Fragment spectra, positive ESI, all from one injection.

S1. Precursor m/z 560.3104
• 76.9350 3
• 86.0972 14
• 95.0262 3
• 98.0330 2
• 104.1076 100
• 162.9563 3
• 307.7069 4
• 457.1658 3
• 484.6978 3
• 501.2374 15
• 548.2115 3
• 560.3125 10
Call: Probably LPC 18:1, C26H52NO7P, as [M+K]+. (p = 0.88). Eluted at 6.0 min.
Fragment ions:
560.3125 C26H52KNO7P+ precursor
104.1076 C5H14NO+
86.0972 C5H12N+

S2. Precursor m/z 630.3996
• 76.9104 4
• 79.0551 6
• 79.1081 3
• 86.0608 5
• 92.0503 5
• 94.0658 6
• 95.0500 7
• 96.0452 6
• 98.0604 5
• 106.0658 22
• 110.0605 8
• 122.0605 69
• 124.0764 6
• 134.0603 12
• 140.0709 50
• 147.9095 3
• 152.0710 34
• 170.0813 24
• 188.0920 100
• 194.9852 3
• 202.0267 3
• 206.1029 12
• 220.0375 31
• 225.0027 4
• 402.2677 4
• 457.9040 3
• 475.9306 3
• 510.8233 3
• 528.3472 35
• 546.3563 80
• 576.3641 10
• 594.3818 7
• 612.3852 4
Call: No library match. Formula candidates: C36H56NO8+ 0.51; C29H61NO11P+ 0.44. The first would be C36H55NO8 as [M+H]+. Under C36H56NO8+: assigned ions: 594.3818 C36H52NO6+, 206.1029 C8H16NO5+, 188.0920 C8H14NO4+, 170.0813 C8H12NO3+, 152.0710 C8H10NO2+, 140.0709 C7H10NO2+, 134.0603 C8H8NO+, 124.0764 C7H10NO+, 122.0605 C7H8NO+, 110.0605 C6H8NO+, 106.0658 C7H8N+, 98.0604 C5H8NO+, 96.0452 C5H6NO+, 95.0500 C6H7O+, 94.0658 C6H8N+, 92.0503 C6H6N+, 86.0608 C4H8NO+, 79.0551 C6H7+. Eluted at 6.4 min.

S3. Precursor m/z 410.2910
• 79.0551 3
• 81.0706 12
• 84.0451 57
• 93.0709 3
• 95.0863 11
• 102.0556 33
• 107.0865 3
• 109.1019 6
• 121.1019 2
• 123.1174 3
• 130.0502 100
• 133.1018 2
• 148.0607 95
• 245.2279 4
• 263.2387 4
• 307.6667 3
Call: Likely formula C23H39NO5 ([M+H]+, ion C23H40NO5+). Likely class: Carboxylic acids and derivatives. (p = 0.98). Eluted at 6.6 min.
Fragment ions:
263.2387 C18H31O+ (C5H9NO4 lost)
245.2279 C18H29+ (C5H11NO5 lost)
148.0607 C5H10NO4+
130.0502 C5H8NO3+
109.1019 C8H13+
102.0556 C4H8NO2+
95.0863 C7H11+
84.0451 C4H6NO+
81.0706 C6H9+

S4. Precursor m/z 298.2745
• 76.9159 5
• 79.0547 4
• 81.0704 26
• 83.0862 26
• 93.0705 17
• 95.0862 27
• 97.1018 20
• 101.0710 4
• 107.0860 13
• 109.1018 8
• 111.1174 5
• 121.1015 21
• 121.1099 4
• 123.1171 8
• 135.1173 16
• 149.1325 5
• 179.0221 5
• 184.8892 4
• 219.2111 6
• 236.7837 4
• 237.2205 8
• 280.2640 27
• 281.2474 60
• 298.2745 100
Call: Composition C18H36NO2+; not identified further. Likely class: Organonitrogen compounds. (p = 1.00). Eluted at 6.6 min.
Fragment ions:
298.2745 C18H36NO2+ precursor
280.2640 C18H34NO+ (H2O lost)
219.2111 C16H27+ (C2H9NO2 lost)
149.1325 C11H17+ (C7H19NO2 lost)
135.1173 C10H15+ (C8H21NO2 lost)
123.1171 C9H15+ (C9H21NO2 lost)
121.1015 C9H13+ (C9H23NO2 lost)
111.1174 C8H15+ (C10H21NO2 lost)
109.1018 C8H13+ (C10H23NO2 lost)
107.0860 C8H11+ (C10H25NO2 lost)
97.1018 C7H13+
95.0862 C7H11+
93.0705 C7H9+
83.0862 C6H11+
81.0704 C6H9+
79.0547 C6H7+

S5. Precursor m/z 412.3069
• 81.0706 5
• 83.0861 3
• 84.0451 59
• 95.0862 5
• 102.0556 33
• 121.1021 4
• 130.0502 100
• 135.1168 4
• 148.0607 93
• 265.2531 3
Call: Tentatively the lipid FA 18:1 amide of glutamic acid (C23H41NO5, [M+H]+). (p = 0.52). Eluted at 7.2 min.
Fragment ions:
148.0607 C5H10NO4+
130.0502 C5H8NO3+
102.0556 C4H8NO2+
95.0862 C7H11+
84.0451 C4H6NO+
81.0706 C6H9+

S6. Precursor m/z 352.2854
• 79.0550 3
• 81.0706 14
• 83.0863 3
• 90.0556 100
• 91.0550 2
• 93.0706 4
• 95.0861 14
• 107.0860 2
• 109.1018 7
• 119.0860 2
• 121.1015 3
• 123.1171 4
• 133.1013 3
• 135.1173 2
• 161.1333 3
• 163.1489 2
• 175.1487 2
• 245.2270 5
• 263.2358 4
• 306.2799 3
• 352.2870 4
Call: Tentatively the lipid FA 18:2 amide of alanine (C21H37NO3, [M+H]+). (p = 0.56). Eluted at 7.4 min.
Fragment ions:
352.2870 C21H38NO3+ precursor
245.2270 C18H29+ (C3H9NO3 lost)
123.1171 C9H15+
109.1018 C8H13+
95.0861 C7H11+
90.0556 C3H8NO2+
81.0706 C6H9+

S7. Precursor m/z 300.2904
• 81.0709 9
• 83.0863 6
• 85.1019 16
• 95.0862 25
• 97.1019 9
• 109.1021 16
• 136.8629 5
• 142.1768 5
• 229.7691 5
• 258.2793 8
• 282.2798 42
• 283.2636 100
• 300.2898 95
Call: [M+H]+ of C18H37NO2; probably Palmitoylethanolamide, CCCCCCCCCCCCCCCC(=O)NCCO or a near isomer. Likely class: Organonitrogen compounds. (p = 0.76). Eluted at 7.5 min.
Fragment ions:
300.2898 C18H38NO2+ precursor
283.2636 C18H35O2+ (NH3 lost)
282.2798 C18H36NO+ (H2O lost)
258.2793 C16H36NO+ (C2H2O lost)
109.1021 C8H13+ (C10H25NO2 lost)
97.1019 C7H13+
95.0862 C7H11+
85.1019 C6H13+
83.0863 C6H11+
81.0709 C6H9+
Structure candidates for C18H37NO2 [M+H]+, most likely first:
Palmitoylethanolamide, CCCCCCCCCCCCCCCC(=O)NCCO, p=0.76
2-aminoethyl hexadecanoate, CCCCCCCCCCCCCCCC(=O)OCCN, p=0.04
not listed, p=0.20

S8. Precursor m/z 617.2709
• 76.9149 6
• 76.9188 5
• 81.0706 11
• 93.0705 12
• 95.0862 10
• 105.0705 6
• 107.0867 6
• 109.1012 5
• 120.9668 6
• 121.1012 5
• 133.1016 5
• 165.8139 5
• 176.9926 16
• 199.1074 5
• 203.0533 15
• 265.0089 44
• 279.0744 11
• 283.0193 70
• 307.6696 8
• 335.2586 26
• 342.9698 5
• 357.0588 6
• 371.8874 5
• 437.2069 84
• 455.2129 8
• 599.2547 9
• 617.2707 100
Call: Tentatively the lipid LPI 18:3 (C27H47O12P, [M+Na]+). (p = 0.66). Eluted at 7.6 min.
Fragment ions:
617.2707 C27H47NaO12P+ precursor
437.2069 C21H35NaO6P+ (C6H12O6 lost)
357.0588 C11H18O11P+
335.2586 C21H35O3+
283.0193 C6H13NaO9P+
265.0089 C6H11NaO8P+
203.0533 C6H12NaO6+
176.9926 C3H7NaO5P+
133.1016 C10H13+
121.1012 C9H13+
109.1012 C8H13+
107.0867 C8H11+
105.0705 C8H9+
95.0862 C7H11+
93.0705 C7H9+
81.0706 C6H9+

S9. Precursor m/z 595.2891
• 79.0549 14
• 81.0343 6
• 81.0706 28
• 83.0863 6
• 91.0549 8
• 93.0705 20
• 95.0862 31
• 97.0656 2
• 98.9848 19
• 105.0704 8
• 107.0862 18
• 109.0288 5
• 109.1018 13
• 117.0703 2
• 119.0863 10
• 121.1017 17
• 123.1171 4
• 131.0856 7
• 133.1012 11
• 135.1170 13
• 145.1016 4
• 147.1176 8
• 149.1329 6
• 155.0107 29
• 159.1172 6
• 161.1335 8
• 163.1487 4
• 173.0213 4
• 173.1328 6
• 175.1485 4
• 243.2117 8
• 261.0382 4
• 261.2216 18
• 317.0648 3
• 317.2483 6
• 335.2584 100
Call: Probably LPI 18:3, C27H47O12P, as [M+H]+. (p = 0.71). Eluted at 7.6 min.
Fragment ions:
335.2584 C21H35O3+
317.2483 C21H33O2+
261.2216 C18H29O+
261.0382 C6H14O9P+
243.2117 C18H27+
173.1328 C13H17+
163.1487 C12H19+
161.1335 C12H17+
159.1172 C12H15+
155.0107 C3H8O5P+
149.1329 C11H17+
147.1176 C11H15+
135.1170 C10H15+
133.1012 C10H13+
131.0856 C10H11+
123.1171 C9H15+
121.1017 C9H13+
119.0863 C9H11+
109.1018 C8H13+
109.0288 C6H5O2+
107.0862 C8H11+
105.0704 C8H9+
98.9848 H4O4P+
95.0862 C7H11+
93.0705 C7H9+
91.0549 C7H7+
83.0863 C6H11+
81.0706 C6H9+
81.0343 C5H5O+
79.0549 C6H7+

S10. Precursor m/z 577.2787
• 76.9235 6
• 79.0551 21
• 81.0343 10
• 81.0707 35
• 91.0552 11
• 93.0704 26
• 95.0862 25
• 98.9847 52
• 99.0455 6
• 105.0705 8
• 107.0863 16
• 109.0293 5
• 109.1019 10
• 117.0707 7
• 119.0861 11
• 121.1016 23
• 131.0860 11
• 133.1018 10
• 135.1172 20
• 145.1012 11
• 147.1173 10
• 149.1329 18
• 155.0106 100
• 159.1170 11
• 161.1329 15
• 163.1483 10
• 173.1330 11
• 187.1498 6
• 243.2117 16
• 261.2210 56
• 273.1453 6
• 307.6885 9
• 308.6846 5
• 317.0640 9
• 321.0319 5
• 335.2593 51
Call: Ion formula probably C27H46O11P+. (p = 0.78). Eluted at 7.6 min.
Fragment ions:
335.2593 C21H35O3+
317.0640 C9H18O10P+
243.2117 C18H27+
187.1498 C14H19+
173.1330 C13H17+
163.1483 C12H19+
161.1329 C12H17+
159.1170 C12H15+
155.0106 C3H8O5P+
149.1329 C11H17+
147.1173 C11H15+
145.1012 C11H13+
135.1172 C10H15+
133.1018 C10H13+
131.0860 C10H11+
121.1016 C9H13+
119.0861 C9H11+
117.0707 C9H9+
109.1019 C8H13+
109.0293 C6H5O2+
107.0863 C8H11+
105.0705 C8H9+
98.9847 H4O4P+
95.0862 C7H11+
93.0704 C7H9+
91.0552 C7H7+
81.0707 C6H9+
81.0343 C5H5O+
79.0551 C6H7+

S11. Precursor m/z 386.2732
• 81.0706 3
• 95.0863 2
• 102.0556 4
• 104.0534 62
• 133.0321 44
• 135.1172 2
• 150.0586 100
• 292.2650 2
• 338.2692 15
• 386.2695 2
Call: Probably FA 16:1 amide of methionine, C21H39NO3S, as [M+H]+. (p = 0.81). Eluted at 7.6 min.
Fragment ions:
386.2695 C21H40NO3S+ precursor
150.0586 C5H12NO2S+
133.0321 C5H9O2S+
104.0534 C4H10NS+
102.0556 C4H8NO2+

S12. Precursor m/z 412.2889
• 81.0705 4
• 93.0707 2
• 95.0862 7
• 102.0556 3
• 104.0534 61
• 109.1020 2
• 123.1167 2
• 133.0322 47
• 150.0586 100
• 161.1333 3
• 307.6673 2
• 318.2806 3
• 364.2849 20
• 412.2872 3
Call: Tentatively the lipid FA 18:2 amide of methionine (C23H41NO3S, [M+H]+). (p = 0.59). Eluted at 8.0 min.
Fragment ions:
412.2872 C23H42NO3S+ precursor
150.0586 C5H12NO2S+
133.0322 C5H9O2S+
104.0534 C4H10NS+
95.0862 C7H11+
81.0705 C6H9+

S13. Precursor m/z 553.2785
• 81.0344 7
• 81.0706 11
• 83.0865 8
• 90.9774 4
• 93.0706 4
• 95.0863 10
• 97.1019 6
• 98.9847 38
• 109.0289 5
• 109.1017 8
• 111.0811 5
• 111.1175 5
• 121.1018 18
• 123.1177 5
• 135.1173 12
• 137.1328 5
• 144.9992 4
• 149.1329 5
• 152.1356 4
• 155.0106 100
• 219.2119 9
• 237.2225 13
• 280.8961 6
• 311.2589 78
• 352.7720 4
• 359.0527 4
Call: Tentatively the lipid LPI 16:1 (C25H47O12P, [M+H-H2O]+). (p = 0.67). Eluted at 8.1 min.
Fragment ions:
311.2589 C19H35O3+
237.2225 C16H29O+
219.2119 C16H27+
155.0106 C3H8O5P+
149.1329 C11H17+
144.9992 CH5O8+
137.1328 C10H17+
135.1173 C10H15+
123.1177 C9H15+
121.1018 C9H13+
111.1175 C8H15+
111.0811 C7H11O+
109.1017 C8H13+
109.0289 C6H5O2+
98.9847 H4O4P+
97.1019 C7H13+
95.0863 C7H11+
93.0706 C7H9+
83.0865 C6H11+
81.0706 C6H9+
81.0344 C5H5O+

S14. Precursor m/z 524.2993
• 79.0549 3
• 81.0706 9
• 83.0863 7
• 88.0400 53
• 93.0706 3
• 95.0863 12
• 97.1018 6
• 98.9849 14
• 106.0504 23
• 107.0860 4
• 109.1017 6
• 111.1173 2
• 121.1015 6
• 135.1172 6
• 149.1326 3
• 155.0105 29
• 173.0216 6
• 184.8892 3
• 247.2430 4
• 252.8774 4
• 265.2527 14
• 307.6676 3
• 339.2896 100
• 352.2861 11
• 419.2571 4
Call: Composition C24H47NO9P+; not identified further. Likely class: Glycerophospholipids. (p = 1.00). Eluted at 8.2 min.
Fragment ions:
419.2571 C21H40O6P+ (C3H7NO3 lost)
352.2861 C21H38NO3+ (C3H9O6P lost)
173.0216 C3H10O6P+
155.0105 C3H8O5P+
135.1172 C10H15+
121.1015 C9H13+
109.1017 C8H13+
107.0860 C8H11+
106.0504 C3H8NO3+
98.9849 H4O4P+
97.1018 C7H13+
95.0863 C7H11+
88.0400 C3H6NO2+
83.0863 C6H11+
81.0706 C6H9+

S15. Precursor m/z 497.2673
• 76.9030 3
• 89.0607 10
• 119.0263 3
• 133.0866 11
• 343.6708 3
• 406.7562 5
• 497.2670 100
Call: Likely formula C28H42O5 ([M+K]+, ion C28H42KO5+). Likely class: Prenol lipids. This ion alone may not settle the call. (p = 0.88). Eluted at 8.3 min.
Fragment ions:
497.2670 C28H42KO5+ precursor
119.0263 C6H8K+

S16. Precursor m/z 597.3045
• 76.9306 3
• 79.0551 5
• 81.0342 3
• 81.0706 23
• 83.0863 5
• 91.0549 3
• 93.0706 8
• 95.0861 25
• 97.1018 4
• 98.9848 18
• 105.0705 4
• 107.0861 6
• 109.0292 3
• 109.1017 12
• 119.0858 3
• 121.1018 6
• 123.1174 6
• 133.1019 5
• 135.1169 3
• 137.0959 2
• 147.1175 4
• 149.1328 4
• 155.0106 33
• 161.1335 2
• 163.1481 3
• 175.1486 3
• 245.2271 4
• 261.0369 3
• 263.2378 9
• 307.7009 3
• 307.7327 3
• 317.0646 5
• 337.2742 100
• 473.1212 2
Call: Tentatively the lipid LPI 18:2 (C27H49O12P, [M+H]+). (p = 0.64). Eluted at 9.3 min.
Fragment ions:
337.2742 C21H37O3+
317.0646 C9H18O10P+
263.2378 C18H31O+
245.2271 C18H29+
155.0106 C3H8O5P+
133.1019 C10H13+
123.1174 C9H15+
121.1018 C9H13+
109.1017 C8H13+
107.0861 C8H11+
98.9848 H4O4P+
97.1018 C7H13+
95.0861 C7H11+
93.0706 C7H9+
83.0863 C6H11+
81.0706 C6H9+
79.0551 C6H7+

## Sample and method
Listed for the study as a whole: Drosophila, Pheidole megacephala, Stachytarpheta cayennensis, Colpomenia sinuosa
Mass spectrometer: Q Exactive
Preparation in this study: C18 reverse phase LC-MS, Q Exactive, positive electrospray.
Material: insect
Latitude and longitude as deposited: 21.62 N, 158.02 W
Extract: methanol-water (4:1)
Method: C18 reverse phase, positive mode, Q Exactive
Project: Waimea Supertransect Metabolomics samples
